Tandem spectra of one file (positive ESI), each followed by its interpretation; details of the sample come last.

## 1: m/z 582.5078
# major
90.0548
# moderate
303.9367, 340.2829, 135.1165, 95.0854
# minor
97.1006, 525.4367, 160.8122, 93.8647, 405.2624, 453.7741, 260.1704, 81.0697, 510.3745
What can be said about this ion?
Low-mass fragments fit 135.1165 C10H15+, 95.0854 C7H11+, 90.0548 C3H8NO2+. Candidate ion formulas, none certain: C35H68NO5+ (score 0.48, explains 48%). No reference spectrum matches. RT = 19.6 min

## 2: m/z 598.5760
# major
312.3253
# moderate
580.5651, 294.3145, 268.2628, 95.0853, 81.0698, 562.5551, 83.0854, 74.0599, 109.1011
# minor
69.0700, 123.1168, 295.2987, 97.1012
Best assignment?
Losses from the precursor: H2O to 580.5651, 2 H2O to 562.5551. C37H76NO4+; most likely C37H75NO4 as [M+H]+. No structure assigned. (p = 0.97). RT = 19.6 min

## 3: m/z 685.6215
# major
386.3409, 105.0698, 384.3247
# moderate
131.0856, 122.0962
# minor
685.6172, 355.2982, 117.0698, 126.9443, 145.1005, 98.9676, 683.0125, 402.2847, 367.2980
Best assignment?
Tentative composition C44H81N2O3+. (p = 0.67). RT = 19.6 min.
Candidates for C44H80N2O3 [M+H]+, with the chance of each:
  CCCCCCCCCCCCCCCCCC(=O)NCc1cccc(CNC(=O)CCCCCCCCCCC(O)CCCCCC)c1, p=15%
  CCCCCCCCCCCCCCCCCC(=O)NCc1ccc(CNC(=O)CCCCCCCCCCC(O)CCCCCC)cc1 (in silico), p=4%
  something else, p=81%

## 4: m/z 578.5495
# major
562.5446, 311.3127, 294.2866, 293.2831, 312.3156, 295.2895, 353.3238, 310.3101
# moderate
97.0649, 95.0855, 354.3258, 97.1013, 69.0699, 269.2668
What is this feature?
Low-mass fragments fit 97.1013 C7H13+, 97.0649 C6H9O+, 95.0855 C7H11+. Formula: undetermined. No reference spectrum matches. RT = 19.7 min

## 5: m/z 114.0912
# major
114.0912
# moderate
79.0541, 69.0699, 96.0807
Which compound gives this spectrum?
Losses from the precursor: H2O to 96.0807, H2O + NH3 to 79.0541, CH3NO to 69.0699. C6H12NO+; most likely C6H11NO as [M+H]+. No structure assigned. (p = 0.88). RT = 19.8 min.
Candidates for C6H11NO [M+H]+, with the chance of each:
  Caprolactam, OC1=NCCCCC1, p=35%
  something else, p=65%

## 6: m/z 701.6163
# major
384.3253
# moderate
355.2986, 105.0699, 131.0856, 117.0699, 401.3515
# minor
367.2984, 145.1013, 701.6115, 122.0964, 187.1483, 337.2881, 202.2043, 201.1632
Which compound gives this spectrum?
Tentative composition C44H81N2O4+. Likely class: Fatty Acyls. (p = 0.67). RT = 19.8 min.
Candidates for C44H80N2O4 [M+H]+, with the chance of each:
  CCCCCCC(O)CCCCCCCCCCC(=O)NCc1cccc(CNC(=O)CCCCCCCCCCC(O)CCCCCC)c1, p=53%
  something else, p=47%

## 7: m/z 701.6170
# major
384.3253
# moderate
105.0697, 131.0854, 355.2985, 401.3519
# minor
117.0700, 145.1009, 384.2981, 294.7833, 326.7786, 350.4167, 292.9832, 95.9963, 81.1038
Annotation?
Tentative composition C44H81N2O4+. (p = 0.67). RT = 20.0 min.
Candidates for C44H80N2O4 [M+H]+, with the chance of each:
  CCCCCCC(O)CCCCCCCCCCC(=O)NCc1cccc(CNC(=O)CCCCCCCCCCC(O)CCCCCC)c1, p=52%
  something else, p=48%

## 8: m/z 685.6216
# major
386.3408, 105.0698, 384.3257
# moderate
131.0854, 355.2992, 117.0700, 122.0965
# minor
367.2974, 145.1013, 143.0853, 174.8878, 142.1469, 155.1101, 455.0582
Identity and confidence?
Tentative composition C44H81N2O3+. (p = 0.67). RT = 20.0 min.
Candidates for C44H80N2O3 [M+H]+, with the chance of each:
  CCCCCCCCCCCCCCCCCC(=O)NCc1cccc(CNC(=O)CCCCCCCCCCC(O)CCCCCC)c1, p=15%
  CCCCCCCCCCCCCCCCCC(=O)NCc1ccc(CNC(=O)CCCCCCCCCCC(O)CCCCCC)cc1 (in silico), p=4%
  something else, p=81%

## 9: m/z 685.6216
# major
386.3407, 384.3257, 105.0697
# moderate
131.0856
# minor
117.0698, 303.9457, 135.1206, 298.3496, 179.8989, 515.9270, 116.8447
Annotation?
Low-mass fragments fit 131.0856 C10H11+, 117.0698 C9H9+, 105.0697 C8H9+. Candidate ion formulas, none certain: C44H81N2O3+ (score 0.34, explains 71%). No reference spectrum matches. RT = 20.2 min

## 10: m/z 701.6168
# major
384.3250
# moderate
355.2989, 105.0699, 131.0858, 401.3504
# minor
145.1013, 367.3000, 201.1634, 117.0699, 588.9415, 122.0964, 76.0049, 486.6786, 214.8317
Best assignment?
Tentative composition C44H81N2O4+. (p = 0.67). RT = 20.3 min.
Candidates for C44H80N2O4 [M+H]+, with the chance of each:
  CCCCCCC(O)CCCCCCCCCCC(=O)NCc1cccc(CNC(=O)CCCCCCCCCCC(O)CCCCCC)c1, p=53%
  something else, p=47%

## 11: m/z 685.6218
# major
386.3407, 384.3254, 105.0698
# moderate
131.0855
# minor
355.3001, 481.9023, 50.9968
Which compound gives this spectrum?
Low-mass fragments fit 131.0855 C10H11+, 105.0698 C8H9+. Candidate ion formulas, none certain: C44H81N2O3+ (score 0.40, explains 87%). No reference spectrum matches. RT = 20.4 min

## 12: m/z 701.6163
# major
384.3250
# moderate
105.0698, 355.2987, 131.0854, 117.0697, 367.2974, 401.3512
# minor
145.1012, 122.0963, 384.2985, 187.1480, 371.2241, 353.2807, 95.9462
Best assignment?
Tentative composition C44H81N2O4+. (p = 0.67). RT = 20.7 min.
Candidates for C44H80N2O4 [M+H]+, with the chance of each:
  CCCCCCC(O)CCCCCCCCCCC(=O)NCc1cccc(CNC(=O)CCCCCCCCCCC(O)CCCCCC)c1, p=53%
  something else, p=47%

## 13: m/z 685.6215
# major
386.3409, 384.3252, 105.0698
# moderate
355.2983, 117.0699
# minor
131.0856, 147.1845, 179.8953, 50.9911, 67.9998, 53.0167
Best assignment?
Tentative composition C44H81N2O3+. (p = 0.67). RT = 20.9 min.
Candidates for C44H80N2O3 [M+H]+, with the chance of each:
  CCCCCCCCCCCCCCCCCC(=O)NCc1cccc(CNC(=O)CCCCCCCCCCC(O)CCCCCC)c1, p=15%
  CCCCCCCCCCCCCCCCCC(=O)NCc1ccc(CNC(=O)CCCCCCCCCCC(O)CCCCCC)cc1 (in silico), p=4%
  something else, p=81%

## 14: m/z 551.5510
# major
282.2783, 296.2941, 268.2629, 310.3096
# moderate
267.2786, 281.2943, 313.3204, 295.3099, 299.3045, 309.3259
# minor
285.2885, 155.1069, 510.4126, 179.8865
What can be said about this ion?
[M+H]+ of C35H70N2O2; a weak lead is N-[2-(hexadecanoylamino)ethyl]heptadecanamide, CCCCCCCCCCCCCCCCC(=O)NCCNC(=O)CCCCCCCCCCCCCCC or something close to it. (p = 0.56). RT = 21.0 min.
Candidates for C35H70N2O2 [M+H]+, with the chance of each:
  N-[2-(hexadecanoylamino)ethyl]heptadecanamide, CCCCCCCCCCCCCCCCC(=O)NCCNC(=O)CCCCCCCCCCCCCCC, p=56%
  N-[3-(hexadecanoylamino)propyl]hexadecanamide, CCCCCCCCCCCCCCCC(=O)NCCCNC(=O)CCCCCCCCCCCCCCC, p=8%
  something else, p=36%

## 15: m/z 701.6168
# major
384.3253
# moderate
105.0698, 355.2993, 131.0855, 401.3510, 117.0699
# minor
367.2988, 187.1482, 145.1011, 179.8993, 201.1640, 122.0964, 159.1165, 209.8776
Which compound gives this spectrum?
Tentative composition C44H81N2O4+. Likely class: Fatty Acyls. (p = 0.67). RT = 21.0 min.
Candidates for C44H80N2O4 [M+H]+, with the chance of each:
  CCCCCCC(O)CCCCCCCCCCC(=O)NCc1cccc(CNC(=O)CCCCCCCCCCC(O)CCCCCC)c1, p=53%
  something else, p=47%

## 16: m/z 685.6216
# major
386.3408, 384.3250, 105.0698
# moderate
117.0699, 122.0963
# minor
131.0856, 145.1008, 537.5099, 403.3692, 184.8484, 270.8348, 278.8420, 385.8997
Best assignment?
Tentative composition C44H81N2O3+. (p = 0.67). RT = 21.1 min.
Candidates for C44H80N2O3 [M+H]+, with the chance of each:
  CCCCCCCCCCCCCCCCCC(=O)NCc1cccc(CNC(=O)CCCCCCCCCCC(O)CCCCCC)c1, p=15%
  CCCCCCCCCCCCCCCCCC(=O)NCc1ccc(CNC(=O)CCCCCCCCCCC(O)CCCCCC)cc1 (in silico), p=4%
  something else, p=81%

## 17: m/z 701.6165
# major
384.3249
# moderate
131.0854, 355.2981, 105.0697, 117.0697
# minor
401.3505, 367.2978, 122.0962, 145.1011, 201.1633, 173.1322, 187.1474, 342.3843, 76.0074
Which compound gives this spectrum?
Tentative composition C44H81N2O4+. (p = 0.67). RT = 21.2 min.
Candidates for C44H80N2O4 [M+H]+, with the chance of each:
  CCCCCCC(O)CCCCCCCCCCC(=O)NCc1cccc(CNC(=O)CCCCCCCCCCC(O)CCCCCC)c1, p=53%
  something else, p=47%

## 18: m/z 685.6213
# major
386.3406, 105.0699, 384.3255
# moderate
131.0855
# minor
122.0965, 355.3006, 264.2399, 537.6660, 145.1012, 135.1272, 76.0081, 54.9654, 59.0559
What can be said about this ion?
Tentative composition C44H81N2O3+. (p = 0.67). RT = 21.5 min.
Candidates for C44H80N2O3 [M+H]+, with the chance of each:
  CCCCCCCCCCCCCCCCCC(=O)NCc1cccc(CNC(=O)CCCCCCCCCCC(O)CCCCCC)c1, p=15%
  CCCCCCCCCCCCCCCCCC(=O)NCc1ccc(CNC(=O)CCCCCCCCCCC(O)CCCCCC)cc1 (in silico), p=4%
  something else, p=81%

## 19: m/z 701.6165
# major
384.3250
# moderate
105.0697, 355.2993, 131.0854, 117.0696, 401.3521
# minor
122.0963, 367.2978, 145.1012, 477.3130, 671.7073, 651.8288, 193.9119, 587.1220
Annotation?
Tentative composition C44H81N2O4+. (p = 0.67). RT = 21.5 min.
Candidates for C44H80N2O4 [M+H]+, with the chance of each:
  CCCCCCC(O)CCCCCCCCCCC(=O)NCc1cccc(CNC(=O)CCCCCCCCCCC(O)CCCCCC)c1, p=52%
  something else, p=48%

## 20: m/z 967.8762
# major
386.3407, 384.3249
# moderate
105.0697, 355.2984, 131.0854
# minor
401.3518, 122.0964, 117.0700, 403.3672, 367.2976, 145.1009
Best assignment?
Low-mass fragments fit 131.0854 C10H11+, 122.0964 C8H12N+, 105.0697 C8H9+. Formula: undetermined. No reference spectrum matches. RT = 21.6 min

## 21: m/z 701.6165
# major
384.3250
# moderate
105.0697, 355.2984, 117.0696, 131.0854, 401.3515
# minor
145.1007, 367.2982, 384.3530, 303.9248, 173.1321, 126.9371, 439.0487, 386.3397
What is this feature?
Tentative composition C44H81N2O4+. (p = 0.67). RT = 21.7 min.
Candidates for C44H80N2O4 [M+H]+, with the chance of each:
  CCCCCCC(O)CCCCCCCCCCC(=O)NCc1cccc(CNC(=O)CCCCCCCCCCC(O)CCCCCC)c1, p=53%
  something else, p=47%

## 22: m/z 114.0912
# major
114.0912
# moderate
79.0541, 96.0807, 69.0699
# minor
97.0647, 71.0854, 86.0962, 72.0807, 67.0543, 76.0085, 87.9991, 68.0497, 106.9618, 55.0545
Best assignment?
Losses from the precursor: NH3 to 97.0647, H2O to 96.0807, H2O + NH3 to 79.0541, CH3NO to 69.0699. [M+H]+ of C6H11NO; probably Caprolactam, OC1=NCCCCC1 or a near isomer. (p = 0.73). RT = 21.8 min.
Candidates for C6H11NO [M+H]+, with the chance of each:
  Caprolactam, OC1=NCCCCC1, p=35%
  Cyclohexanone oxime, ON=C1CCCCC1, p=7%
  something else, p=58%

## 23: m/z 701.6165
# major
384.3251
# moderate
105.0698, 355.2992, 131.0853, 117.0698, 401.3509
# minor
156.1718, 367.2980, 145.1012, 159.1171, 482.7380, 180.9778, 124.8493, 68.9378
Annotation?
Tentative composition C44H81N2O4+. (p = 0.67). RT = 21.9 min.
Candidates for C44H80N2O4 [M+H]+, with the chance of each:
  CCCCCCC(O)CCCCCCCCCCC(=O)NCc1cccc(CNC(=O)CCCCCCCCCCC(O)CCCCCC)c1, p=52%
  something else, p=48%

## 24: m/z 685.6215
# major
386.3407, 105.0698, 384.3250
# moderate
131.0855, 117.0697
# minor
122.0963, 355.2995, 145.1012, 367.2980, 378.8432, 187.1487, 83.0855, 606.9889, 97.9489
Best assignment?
Tentative composition C44H81N2O3+. (p = 0.67). RT = 21.9 min.
Candidates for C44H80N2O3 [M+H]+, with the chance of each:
  CCCCCCCCCCCCCCCCCC(=O)NCc1cccc(CNC(=O)CCCCCCCCCCC(O)CCCCCC)c1, p=15%
  CCCCCCCCCCCCCCCCCC(=O)NCc1ccc(CNC(=O)CCCCCCCCCCC(O)CCCCCC)cc1 (in silico), p=4%
  something else, p=81%

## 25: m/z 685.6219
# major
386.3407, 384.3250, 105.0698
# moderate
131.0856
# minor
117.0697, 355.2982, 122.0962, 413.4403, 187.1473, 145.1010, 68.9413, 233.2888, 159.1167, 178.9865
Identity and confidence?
C44H81N2O3+; most likely C44H80N2O3 as [M+H]+. No structure assigned. (p = 0.80). RT = 22.1 min.
Candidates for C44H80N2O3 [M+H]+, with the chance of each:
  CCCCCCCCCCCCCCCCCC(=O)NCc1cccc(CNC(=O)CCCCCCCCCCC(O)CCCCCC)c1, p=30%
  something else, p=70%

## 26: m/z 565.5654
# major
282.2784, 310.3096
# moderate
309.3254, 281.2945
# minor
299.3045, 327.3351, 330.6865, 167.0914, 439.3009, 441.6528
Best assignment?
[M+H]+ of C36H72N2O2; probably N-[2-(hexadecanoylamino)ethyl]octadecanamide, CCCCCCCCCCCCCCCCCC(=O)NCCNC(=O)CCCCCCCCCCCCCCC or a near isomer. (p = 0.73). RT = 22.2 min.
Candidates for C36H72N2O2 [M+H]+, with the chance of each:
  N-[2-(hexadecanoylamino)ethyl]octadecanamide, CCCCCCCCCCCCCCCCCC(=O)NCCNC(=O)CCCCCCCCCCCCCCC, p=73%
  something else, p=27%

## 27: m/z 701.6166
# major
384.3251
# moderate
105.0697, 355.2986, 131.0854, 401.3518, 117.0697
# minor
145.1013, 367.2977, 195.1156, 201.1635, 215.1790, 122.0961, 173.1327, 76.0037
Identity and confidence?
Tentative composition C44H81N2O4+. Likely class: Fatty Acyls. (p = 0.67). RT = 22.2 min.
Candidates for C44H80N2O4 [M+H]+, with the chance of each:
  CCCCCCC(O)CCCCCCCCCCC(=O)NCc1cccc(CNC(=O)CCCCCCCCCCC(O)CCCCCC)c1, p=53%
  something else, p=47%

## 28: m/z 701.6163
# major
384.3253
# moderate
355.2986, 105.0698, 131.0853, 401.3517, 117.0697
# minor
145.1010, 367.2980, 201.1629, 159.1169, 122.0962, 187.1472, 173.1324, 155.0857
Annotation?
Tentative composition C44H81N2O4+. (p = 0.67). RT = 22.4 min.
Candidates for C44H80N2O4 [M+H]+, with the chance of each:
  CCCCCCC(O)CCCCCCCCCCC(=O)NCc1cccc(CNC(=O)CCCCCCCCCCC(O)CCCCCC)c1, p=53%
  something else, p=47%

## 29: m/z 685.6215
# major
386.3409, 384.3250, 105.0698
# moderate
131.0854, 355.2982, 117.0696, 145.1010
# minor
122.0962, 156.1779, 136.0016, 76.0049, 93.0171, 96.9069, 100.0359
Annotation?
Tentative composition C44H81N2O3+. (p = 0.67). RT = 22.4 min.
Candidates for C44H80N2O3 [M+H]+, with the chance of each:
  CCCCCCCCCCCCCCCCCC(=O)NCc1cccc(CNC(=O)CCCCCCCCCCC(O)CCCCCC)c1, p=15%
  CCCCCCCCCCCCCCCCCC(=O)NCc1ccc(CNC(=O)CCCCCCCCCCC(O)CCCCCC)cc1 (in silico), p=4%
  something else, p=81%

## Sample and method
Organism: Bacteroides thetaiotaomicron
Study design: Gut bacterium Bacteroides thetaiotaomicron was grown with alkyne-labelled palmitic acid to trace its sphingolipids to mouse host tissues. Wild-type and a sphingolipid-null mutant were compared for lipid transfer and effects on skin. These runs are bacterial culture MS analyses with isotope-labelled and alkyne-labelled precursors.
Sample metadata: strain: VPI-5482; method: positive mode, data-dependent MS2; treatment: alkyne palmitic acid; genotype: wild type
Dataset: Labeled B. thetaiotaomicron sphingolipids and host systems
